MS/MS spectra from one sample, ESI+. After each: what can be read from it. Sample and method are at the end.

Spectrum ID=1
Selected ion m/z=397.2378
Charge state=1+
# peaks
[397.2395, 100] = precursor
[199.1122, 37] = C14H15O+
[171.1171, 36] = C13H15+
[347.1503, 34]
[287.1290, 33] = C17H19O4+
[301.1808, 32] = C19H25O3+ (C6H8O lost)
[319.1559, 32]
[119.0856, 31] = C9H11+
[157.1014, 31] = C12H13+
[159.0808, 30] = C11H11O+
[241.1223, 30] = C16H17O2+
[259.1323, 28] = C16H19O3+
[227.1078, 26] = C15H15O2+
[149.0965, 26] = C10H13O+
[273.1497, 26] = C17H21O3+
[95.0857, 25] = C7H11+
[161.0965, 25] = C11H13O+
[217.1224, 25] = C14H17O2+
[189.0916, 25] = C12H13O2+
[301.1443, 25] = C18H21O4+ (C7H12 lost)
[105.0702, 25] = C8H9+
[109.0650, 24] = C7H9O+
[151.0759, 24] = C9H11O2+
[107.0857, 24] = C8H11+
[213.1279, 24] = C15H17O+
[173.0963, 24] = C12H13O+
[145.1020, 23] = C11H13+
[81.0701, 22] = C6H9+
Call: Likely formula C25H32O4 ([M+H]+, ion C25H33O4+). (p = 0.77). Observed at 453 s.

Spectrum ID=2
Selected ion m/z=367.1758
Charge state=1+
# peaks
[308.1857, 100]
[367.1739, 71] = precursor
[289.1434, 60] = C17H21O4+ (C2H6O3 lost)
[229.1226, 53] = C15H17O2+
[317.1386, 47] = C18H21O5+ (CH6O2 lost)
[335.1463, 41]
[215.1070, 41] = C14H15O2+
[271.1335, 40] = C17H19O3+ (C2H8O4 lost)
[187.1119, 39] = C13H15O+
[243.1382, 39] = C16H19O2+
[257.1174, 39] = C16H17O3+
[349.1649, 39] = C19H25O6+ (H2O lost)
[275.1283, 36] = C16H19O4+ (C3H8O3 lost)
[201.1277, 36] = C14H17O+
[107.0857, 33] = C8H11+
[81.0700, 32] = C6H9+
[307.1543, 32] = C17H23O5+ (C2H4O2 lost)
[201.0915, 31] = C13H13O2+
[159.1171, 31] = C12H15+
[145.1012, 30] = C11H13+
[247.1324, 30] = C15H19O3+
[350.1683, 30]
[119.0857, 29] = C9H11+
[261.1489, 29] = C16H21O3+
[211.1127, 29]
[93.0701, 28] = C7H9+
[133.1014, 27] = C10H13+
[161.0961, 27] = C11H13O+
Call: Likely formula C19H26O7 ([M+H]+, ion C19H27O7+). (p = 0.93). Observed at 442 s.

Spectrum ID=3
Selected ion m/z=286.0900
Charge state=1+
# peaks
[250.1125, 100] = C11H16N5S+ (HCl lost)
[194.0498, 52] = C7H8N5S+ (C4H9Cl lost)
[182.0497, 20] = C6H8N5S+
[248.0969, 10]
[158.1906, 8]
[231.0703, 6]
[286.0942, 5]
[271.2143, 4]
[174.1851, 3]
[128.0709, 3]
[156.1750, 2]
[240.1968, 2]
[237.1130, 2]
[269.1401, 2]
[177.0913, 2]
[149.0960, 2]
[191.1069, 2]
[254.0388, 1]
[205.0543, 1]
[209.1172, 1]
[200.2011, 1]
[165.0228, 1]
[119.0853, 1]
[107.0852, 1]
[233.0661, 1]
[131.0853, 1]
[95.0854, 1]
Call: Likely formula C11H16ClN5S ([M+H]+, ion C11H17ClN5S+). (p = 0.73). Observed at 458 s.

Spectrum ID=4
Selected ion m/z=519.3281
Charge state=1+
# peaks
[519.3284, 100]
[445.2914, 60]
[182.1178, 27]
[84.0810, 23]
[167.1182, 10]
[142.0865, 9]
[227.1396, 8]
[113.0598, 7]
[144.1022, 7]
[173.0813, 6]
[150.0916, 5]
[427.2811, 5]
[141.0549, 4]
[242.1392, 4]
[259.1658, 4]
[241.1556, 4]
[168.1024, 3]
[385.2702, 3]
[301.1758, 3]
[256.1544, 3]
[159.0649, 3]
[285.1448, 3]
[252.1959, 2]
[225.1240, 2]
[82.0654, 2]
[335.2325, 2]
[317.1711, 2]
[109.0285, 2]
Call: Ranked ion formulas (unconfirmed): C25H47N2O9+, score 0.67. If C25H47N2O9+: fragments: 445.2914 C22H41N2O7+, 427.2811 C22H39N2O6+, 385.2702 C20H37N2O5+, 301.1758 C14H25N2O5+, 285.1448 C13H21N2O5+, 259.1658 C12H23N2O4+, 256.1544 C13H22NO4+, 242.1392 C12H20NO4+, 241.1556 C12H21N2O3+, 227.1396 C11H19N2O3+, 182.1178 C10H16NO2+, 173.0813 C8H13O4+, 168.1024 C9H14NO2+, 167.1182 C9H15N2O+, 159.0649 C7H11O4+, 150.0916 C9H12NO+, 144.1022 C7H14NO2+, 142.0865 C7H12NO2+, 141.0549 C7H9O3+, 113.0598 C6H9O2+, 84.0810 C5H10N+. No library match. Observed at 426 s.

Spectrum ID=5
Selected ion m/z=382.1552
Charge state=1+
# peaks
[250.1123, 100] = C11H16N5S+
[182.0498, 60] = C6H8N5S+
[382.1537, 41] = precursor
[194.0497, 29] = C7H8N5S+
[365.1585, 6]
[347.1855, 5]
[347.1475, 4]
[287.1275, 4]
[333.1327, 4]
[350.1606, 3]
[365.1966, 3]
[305.1376, 3]
[101.0599, 3]
[319.1536, 3]
[287.1638, 2]
[329.1747, 2]
[115.0754, 2]
[259.1337, 2]
[315.1218, 2]
[322.1656, 2]
[315.1588, 2]
[333.1696, 2]
[241.1231, 2]
[127.0754, 2]
[329.1370, 2]
[273.1479, 2]
[107.0858, 2]
[157.1012, 2]
Call: Tentatively CSc1nc(NCC=C(C)C)c2ncn(C3OC(CO)C(O)C3O)c2n1 (C16H23N5O4S, [M+H]+). Class: Purine nucleosides. (p = 0.67). Observed at 436 s.
Structure candidates for C16H23N5O4S [M+H]+, most likely first: CSc1nc(NCC=C(C)C)c2ncn(C3OC(CO)C(O)C3O)c2n1: 0.67 | other: 0.33

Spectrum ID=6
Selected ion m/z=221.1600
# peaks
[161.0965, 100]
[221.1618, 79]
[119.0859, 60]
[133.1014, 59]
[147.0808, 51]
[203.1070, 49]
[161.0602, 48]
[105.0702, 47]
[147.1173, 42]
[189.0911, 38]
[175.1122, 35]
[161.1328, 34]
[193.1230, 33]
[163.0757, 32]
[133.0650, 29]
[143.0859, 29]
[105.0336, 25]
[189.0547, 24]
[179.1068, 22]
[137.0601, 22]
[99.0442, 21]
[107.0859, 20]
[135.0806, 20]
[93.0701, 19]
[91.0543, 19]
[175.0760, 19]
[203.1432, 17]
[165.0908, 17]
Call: Formula: undetermined. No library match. Observed at 450 s.

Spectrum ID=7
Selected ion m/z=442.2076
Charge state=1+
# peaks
[393.1520, 100]
[375.1439, 93] = C20H23O7+ (CH9NO2 lost)
[347.1492, 87] = C19H23O6+ (C2H9NO3 lost)
[407.1653, 73]
[287.1279, 72]
[315.1226, 69] = C18H19O5+
[425.1775, 58]
[365.1599, 57] = C19H25O7+ (C2H7NO2 lost)
[333.1337, 54] = C18H21O6+
[301.1439, 47] = C18H21O4+
[329.1387, 47] = C19H21O5+
[375.1822, 44]
[259.1333, 44] = C16H19O3+
[269.1190, 43]
[273.1126, 42]
[361.1279, 42] = C19H21O7+ (C2H11NO2 lost)
[329.1757, 42] = C20H25O4+
[227.1074, 42] = C15H15O2+
[347.1867, 41] = C20H27O5+ (CH5NO4 lost)
[315.1590, 41] = C19H23O4+
[305.1385, 40] = C17H21O5+
[442.2054, 40] = precursor
[407.2095, 40]
[319.1549, 39] = C18H23O5+
[379.1757, 39] = C20H27O7+ (CH5NO2 lost)
[245.1184, 38] = C15H17O3+
[301.1071, 38]
[361.1680, 36]
Call: Likely formula C21H28O9 ([M+NH4]+, ion C21H32NO9+). (p = 0.96). Observed at 458 s.

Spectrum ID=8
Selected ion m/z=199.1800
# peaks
[121.1014, 100] = C9H13+ (C2H10N2O lost)
[199.1807, 99] = precursor
[107.0857, 84] = C8H11+ (C3H12N2O lost)
[100.0758, 79] = C5H10NO+ (C6H13N lost)
[149.0964, 76]
[109.0650, 24] = C7H9O+ (C4H14N2 lost)
[167.1070, 22]
[105.0701, 19] = C8H9+ (C3H14N2O lost)
[93.0701, 18] = C7H9+
[181.1225, 17]
[157.1014, 14]
[79.0545, 13] = C6H7+
[166.9898, 11]
[139.1119, 11] = C9H15O+ (C2H8N2 lost)
[131.0858, 11]
[81.0701, 10] = C6H9+
[111.0443, 10]
[83.0858, 9] = C6H11+
[125.0963, 9] = C8H13O+ (C3H10N2 lost)
[139.0755, 8]
[171.1170, 8]
[117.1024, 5] = C5H13N2O+ (C6H10 lost)
[95.0858, 5] = C7H11+
[143.0858, 4]
[125.0602, 4]
[97.0650, 4] = C6H9O+
[91.0543, 4]
[121.0651, 3]
Call: Likely formula C11H22N2O ([M+H]+, ion C11H23N2O+). (p = 0.87). Observed at 456 s.

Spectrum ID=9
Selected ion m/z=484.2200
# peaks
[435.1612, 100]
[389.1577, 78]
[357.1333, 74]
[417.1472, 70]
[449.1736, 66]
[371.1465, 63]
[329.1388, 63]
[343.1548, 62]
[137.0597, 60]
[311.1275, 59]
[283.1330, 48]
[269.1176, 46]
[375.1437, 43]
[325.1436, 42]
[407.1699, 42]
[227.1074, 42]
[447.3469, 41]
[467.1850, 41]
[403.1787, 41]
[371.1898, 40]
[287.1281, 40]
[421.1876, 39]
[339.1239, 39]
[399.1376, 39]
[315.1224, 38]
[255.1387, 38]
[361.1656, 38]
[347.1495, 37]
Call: The ion is C23H34NO10+. Observed at 441 s.

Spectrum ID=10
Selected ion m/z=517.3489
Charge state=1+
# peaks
[517.3495, 100] = precursor
[443.3121, 72] = C23H43N2O6+ (C3H6O2 lost)
[196.1335, 21] = C11H18NO2+
[84.0799, 16]
[425.3015, 14] = C23H41N2O5+ (C3H8O3 lost)
[144.1021, 14] = C7H14NO2+
[142.0865, 9] = C7H12NO2+
[273.1811, 8] = C13H25N2O4+
[241.1550, 8] = C12H21N2O3+
[315.1915, 8] = C15H27N2O5+
[181.1339, 7] = C10H17N2O+
[256.1548, 6] = C13H22NO4+
[127.0755, 5] = C7H11O2+
[299.1602, 3] = C14H23N2O5+
[85.0639, 3]
[236.2010, 2]
[123.0443, 2]
[163.1236, 2]
[333.2533, 2]
[173.0798, 2]
[155.0708, 2]
[223.1449, 2]
[95.0481, 2]
[129.1019, 2]
[270.1705, 2]
[182.1179, 2]
[393.2766, 2]
[255.1688, 2]
Call: Likely formula C26H48N2O8 ([M+H]+, ion C26H49N2O8+). (p = 0.82). Observed at 456 s.

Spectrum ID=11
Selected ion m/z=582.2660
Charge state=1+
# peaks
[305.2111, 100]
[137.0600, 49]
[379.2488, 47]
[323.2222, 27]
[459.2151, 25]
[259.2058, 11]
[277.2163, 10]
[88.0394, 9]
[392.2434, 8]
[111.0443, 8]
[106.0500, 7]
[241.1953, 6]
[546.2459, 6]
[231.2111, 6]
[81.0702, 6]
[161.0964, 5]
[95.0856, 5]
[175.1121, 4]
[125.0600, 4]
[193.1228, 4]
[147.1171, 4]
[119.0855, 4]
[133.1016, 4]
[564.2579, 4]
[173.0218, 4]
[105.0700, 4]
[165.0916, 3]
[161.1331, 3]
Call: Ranked ion formulas (unconfirmed): C27H40N3O11+, score 0.62. Top candidate: [M+H]+ of C27H39N3O11. If C27H40N3O11+: fragment formulas: 546.2459 C27H36N3O9+, 392.2434 C22H34NO5+, 379.2488 C22H35O5+, 323.2222 C19H31O4+, 305.2111 C19H29O3+, 277.2163 C18H29O2+, 259.2058 C18H27O+, 241.1953 C18H25+, 231.2111 C17H27+, 175.1121 C12H15O+, 161.0964 C11H13O+, 137.0600 C8H9O2+, 125.0600 C7H9O2+, 111.0443 C6H7O2+, 106.0500 C3H8NO3+, 95.0856 C7H11+, 88.0394 C3H6NO2+, 81.0702 C6H9+. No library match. Observed at 454 s.

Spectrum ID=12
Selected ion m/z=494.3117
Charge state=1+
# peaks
[494.3129, 100] = precursor
[333.1812, 8]
[459.2052, 6]
[135.0807, 6] = C9H11O+
[477.2162, 6]
[399.1819, 5]
[109.0650, 5] = C7H9O+
[445.1913, 5]
[427.1765, 5]
[145.1019, 5] = C11H13+
[105.0701, 5] = C8H9+
[119.0860, 5] = C9H11+
[381.1712, 5]
[447.3504, 4]
[79.0546, 4] = C6H7+
[95.0492, 4] = C6H7O+
[83.0494, 4] = C5H7O+
[385.1657, 4]
[107.0859, 4] = C8H11+
[121.0647, 4] = C8H9O+
[123.0809, 4] = C8H11O+
[151.0759, 4] = C9H11O2+
[149.0964, 4] = C10H13O+
[269.1191, 4]
[95.0855, 4] = C7H11+
[215.1073, 4] = C14H15O2+
[133.0651, 4] = C9H9O+
[93.0701, 4] = C7H9+
Call: Tentative composition C27H44NO7+. (p = 0.59). Observed at 435 s.

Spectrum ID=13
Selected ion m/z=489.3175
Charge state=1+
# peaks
[489.3183, 100] = precursor
[365.2443, 43]
[339.2648, 41] = C19H35N2O3+
[383.2548, 33] = C20H35N2O5+
[110.0966, 21] = C7H12N+
[142.0864, 20] = C7H12NO2+
[84.0810, 20] = C5H10N+
[144.1020, 18] = C7H14NO2+
[213.1241, 16] = C10H17N2O3+
[170.1182, 9] = C9H16NO2+
[187.1444, 8] = C9H19N2O2+
[255.1345, 6] = C12H19N2O4+
[168.1023, 6] = C9H14NO2+
[323.2329, 4] = C18H31N2O3+
[242.1395, 4] = C12H20NO4+
[271.1295, 3] = C12H19N2O5+
[447.3481, 3]
[93.0702, 3] = C7H9+
[239.1046, 3]
[181.0989, 3]
[107.0857, 3] = C8H11+
[121.0652, 3] = C8H9O+
[135.0808, 3] = C9H11O+
[287.1614, 3] = C13H23N2O5+
[147.0810, 3] = C10H11O+
[105.0700, 3] = C8H9+
[189.0916, 3] = C12H13O2+
[161.0966, 3] = C11H13O+
Call: Tentative composition C24H45N2O8+. (p = 0.54). Observed at 436 s.

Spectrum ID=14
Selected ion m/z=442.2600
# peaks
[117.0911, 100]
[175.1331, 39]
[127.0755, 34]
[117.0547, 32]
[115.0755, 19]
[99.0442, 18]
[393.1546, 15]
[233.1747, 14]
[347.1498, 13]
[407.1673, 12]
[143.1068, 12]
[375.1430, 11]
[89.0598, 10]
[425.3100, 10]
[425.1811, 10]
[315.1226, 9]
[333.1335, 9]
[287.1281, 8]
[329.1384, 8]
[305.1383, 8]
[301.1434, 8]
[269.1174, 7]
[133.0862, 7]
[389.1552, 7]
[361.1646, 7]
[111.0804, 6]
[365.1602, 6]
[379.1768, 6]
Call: Ranked ion formulas (unconfirmed): C26H36NO5+, score 0.62. If C26H36NO5+: fragment formulas: 329.1384 C19H21O5+, 315.1226 C18H19O5+, 305.1383 C17H21O5+, 301.1434 C18H21O4+, 287.1281 C17H19O4+, 269.1174 C17H17O3+, 233.1747 C12H25O4+, 175.1331 C9H19O3+, 143.1068 C8H15O2+, 127.0755 C7H11O2+, 117.0911 C6H13O2+, 117.0547 C5H9O3+, 115.0755 C6H11O2+, 111.0804 C7H11O+, 99.0442 C5H7O2+. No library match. Observed at 424 s.

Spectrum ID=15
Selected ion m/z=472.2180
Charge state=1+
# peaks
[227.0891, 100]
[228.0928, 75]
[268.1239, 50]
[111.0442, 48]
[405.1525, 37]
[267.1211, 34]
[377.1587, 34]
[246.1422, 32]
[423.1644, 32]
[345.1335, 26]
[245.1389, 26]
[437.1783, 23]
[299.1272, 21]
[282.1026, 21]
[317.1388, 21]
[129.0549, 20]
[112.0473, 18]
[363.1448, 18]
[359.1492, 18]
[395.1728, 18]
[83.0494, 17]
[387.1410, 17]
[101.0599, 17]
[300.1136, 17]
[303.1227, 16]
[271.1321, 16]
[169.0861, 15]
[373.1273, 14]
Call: Low-mass fragments fit 169.0861 C9H13O3+, 129.0549 C6H9O3+, 111.0442 C6H7O2+, 101.0599 C5H9O2+, 83.0494 C5H7O+. Formula: undetermined. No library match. Observed at 431 s.

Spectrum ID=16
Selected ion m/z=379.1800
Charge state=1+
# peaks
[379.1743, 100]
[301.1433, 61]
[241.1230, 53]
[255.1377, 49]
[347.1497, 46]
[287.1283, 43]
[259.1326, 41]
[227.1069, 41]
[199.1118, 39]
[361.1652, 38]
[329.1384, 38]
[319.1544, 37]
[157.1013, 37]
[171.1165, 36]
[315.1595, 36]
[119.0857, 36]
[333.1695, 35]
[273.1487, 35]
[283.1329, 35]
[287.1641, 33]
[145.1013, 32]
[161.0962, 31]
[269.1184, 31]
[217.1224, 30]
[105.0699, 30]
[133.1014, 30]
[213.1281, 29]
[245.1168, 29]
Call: Reads as calcium adduct ion (CaC16H34NO4Cl+). (p = 0.55). Observed at 459 s.

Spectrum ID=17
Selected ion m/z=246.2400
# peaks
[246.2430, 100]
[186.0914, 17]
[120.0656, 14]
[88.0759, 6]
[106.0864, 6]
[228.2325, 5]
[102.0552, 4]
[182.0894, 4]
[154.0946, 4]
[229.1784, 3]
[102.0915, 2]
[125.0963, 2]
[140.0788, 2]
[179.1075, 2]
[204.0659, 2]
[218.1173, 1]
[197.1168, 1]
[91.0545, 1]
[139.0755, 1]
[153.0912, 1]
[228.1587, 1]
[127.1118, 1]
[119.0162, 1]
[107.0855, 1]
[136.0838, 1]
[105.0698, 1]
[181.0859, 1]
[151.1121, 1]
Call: Formula: undetermined. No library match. Observed at 434 s.

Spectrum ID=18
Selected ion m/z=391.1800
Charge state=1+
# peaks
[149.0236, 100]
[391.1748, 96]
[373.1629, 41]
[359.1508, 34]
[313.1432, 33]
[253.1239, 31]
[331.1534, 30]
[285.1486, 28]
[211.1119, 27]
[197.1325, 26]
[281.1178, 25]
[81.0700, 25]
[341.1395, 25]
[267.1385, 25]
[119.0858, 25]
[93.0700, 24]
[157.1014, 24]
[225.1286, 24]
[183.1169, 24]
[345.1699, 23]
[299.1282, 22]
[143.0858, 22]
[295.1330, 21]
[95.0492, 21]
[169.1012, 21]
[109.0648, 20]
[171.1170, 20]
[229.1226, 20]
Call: Low-mass fragments fit 171.1170 C13H15+, 169.1012 C13H13+, 157.1014 C12H13+, 143.0858 C11H11+, 119.0858 C9H11+, 109.0648 C7H9O+, 95.0492 C6H7O+, 93.0700 C7H9+, 81.0700 C6H9+. Formula: undetermined. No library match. Observed at 432 s.

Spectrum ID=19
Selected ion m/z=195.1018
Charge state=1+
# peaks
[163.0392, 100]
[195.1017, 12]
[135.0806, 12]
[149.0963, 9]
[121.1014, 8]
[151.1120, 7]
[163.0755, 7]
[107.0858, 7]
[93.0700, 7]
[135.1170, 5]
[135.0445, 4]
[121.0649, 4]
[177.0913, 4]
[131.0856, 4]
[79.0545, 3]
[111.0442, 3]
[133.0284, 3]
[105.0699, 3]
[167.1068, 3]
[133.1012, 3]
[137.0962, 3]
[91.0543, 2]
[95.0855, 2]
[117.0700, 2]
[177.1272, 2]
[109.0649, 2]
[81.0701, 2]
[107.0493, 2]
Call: Likely formula C11H14O3 ([M+H]+, ion C11H15O3+). Some main peaks are unassigned, so the spectrum may be mixed. Observed at 424 s.

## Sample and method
Source given for the study: environmental samples
Acquired on: Q Exactive
This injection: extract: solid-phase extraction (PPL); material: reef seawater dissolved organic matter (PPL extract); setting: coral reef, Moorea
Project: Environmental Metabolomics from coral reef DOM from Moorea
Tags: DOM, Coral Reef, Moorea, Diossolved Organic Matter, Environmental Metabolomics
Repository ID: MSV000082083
